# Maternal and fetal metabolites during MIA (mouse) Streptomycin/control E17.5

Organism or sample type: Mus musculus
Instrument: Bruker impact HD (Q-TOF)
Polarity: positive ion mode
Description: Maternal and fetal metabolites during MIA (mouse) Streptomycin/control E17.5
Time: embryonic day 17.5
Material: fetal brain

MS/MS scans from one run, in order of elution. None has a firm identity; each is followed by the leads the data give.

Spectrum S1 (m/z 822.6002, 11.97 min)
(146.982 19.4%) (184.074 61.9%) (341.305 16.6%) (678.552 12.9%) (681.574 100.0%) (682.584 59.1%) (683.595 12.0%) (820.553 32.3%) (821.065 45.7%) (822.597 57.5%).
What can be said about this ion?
Best ion formula, uncertain: C47H85NO8P+.

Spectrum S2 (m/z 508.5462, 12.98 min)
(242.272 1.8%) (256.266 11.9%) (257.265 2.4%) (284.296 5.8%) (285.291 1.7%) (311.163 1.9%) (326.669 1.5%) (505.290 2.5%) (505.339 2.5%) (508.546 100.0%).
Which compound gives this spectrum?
Best ion formula, uncertain: C34H70NO+.
Structure candidates for C34H69NO [M+H]+, most likely first: 0.20 N-octadecylhexadecanamide, CCCCCCCCCCCCCCCCCCNC(=O)CCCCCCCCCCCCCCC; 0.06 N-hexadecyloctadecanamide, CCCCCCCCCCCCCCCCCC(=O)NCCCCCCCCCCCCCCCC; 0.04 N-octadecan-9-ylhexadecanamide, CCCCCCCCCCCCCCCC(=O)NC(CCCCCCCC)CCCCCCCCC; 0.70 something else
Annotated peaks: 256.266 = C16H34NO+; 284.296 = C18H38NO+; 508.546 = C34H70NO+ precursor

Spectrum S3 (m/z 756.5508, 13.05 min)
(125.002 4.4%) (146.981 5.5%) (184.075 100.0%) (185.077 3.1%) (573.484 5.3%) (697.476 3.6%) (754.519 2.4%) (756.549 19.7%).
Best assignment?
Ion C42H79NO8P+, likely [M+H]+ of C42H78NO8P; structure open. This scan alone may not settle the call.
Annotated peaks: 125.002 = C2H6O4P+; 184.075 = C5H15NO4P+

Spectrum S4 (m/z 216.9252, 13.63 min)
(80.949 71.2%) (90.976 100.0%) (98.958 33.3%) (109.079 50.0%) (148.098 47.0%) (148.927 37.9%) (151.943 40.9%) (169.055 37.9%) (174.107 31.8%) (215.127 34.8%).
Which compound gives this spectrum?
Probably not a sample metabolite as such: salt cluster ion, C2O2ClF3Na3+. This scan alone may not settle the call.

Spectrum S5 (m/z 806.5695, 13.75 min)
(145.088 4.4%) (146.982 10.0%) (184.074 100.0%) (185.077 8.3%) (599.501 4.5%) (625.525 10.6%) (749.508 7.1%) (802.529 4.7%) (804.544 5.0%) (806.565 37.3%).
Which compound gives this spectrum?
Tentatively the lipid PC 38:6 (C46H80NO8P, [M+H]+). This scan alone may not settle the call.
Annotated peaks: 145.088 = C7H13O3+; 184.074 = C5H15NO4P+

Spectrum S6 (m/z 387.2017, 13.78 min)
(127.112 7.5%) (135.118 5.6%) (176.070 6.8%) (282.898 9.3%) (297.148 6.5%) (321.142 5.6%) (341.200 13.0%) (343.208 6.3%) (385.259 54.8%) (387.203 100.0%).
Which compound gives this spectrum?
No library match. No formula scored well. Mass differences fit CH2O2 to 341.200. Low-mass fragments fit 135.118 C10H15+.

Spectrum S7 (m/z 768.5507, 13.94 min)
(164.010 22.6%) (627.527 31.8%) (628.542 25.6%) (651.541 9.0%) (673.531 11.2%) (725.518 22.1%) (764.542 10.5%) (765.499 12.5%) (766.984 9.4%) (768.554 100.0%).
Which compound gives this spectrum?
Tentatively the lipid PE 36:1 (C41H80NO8P, [M+Na]+).
Annotated peaks: 651.541 = C36H76O7P+; 673.531 = C40H75NaO4P+ loss of CH5NO4; 725.518 = C39H75NaO8P+ loss of C2H5N; 768.554 = C41H80NNaO8P+ precursor

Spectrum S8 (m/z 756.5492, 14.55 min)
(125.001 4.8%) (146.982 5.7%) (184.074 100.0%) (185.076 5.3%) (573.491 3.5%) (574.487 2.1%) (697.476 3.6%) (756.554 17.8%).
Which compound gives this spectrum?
Ion C42H79NO8P+, likely [M+H]+ of C42H78NO8P; structure open. This scan alone may not settle the call.
Annotated peaks: 125.001 = C2H6O4P+; 184.074 = C5H15NO4P+; 756.554 = C42H79NO8P+ precursor

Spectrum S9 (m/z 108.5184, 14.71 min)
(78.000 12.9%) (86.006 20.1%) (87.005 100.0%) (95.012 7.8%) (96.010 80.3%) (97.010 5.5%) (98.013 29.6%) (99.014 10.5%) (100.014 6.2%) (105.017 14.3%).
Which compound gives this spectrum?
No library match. No formula scored well.
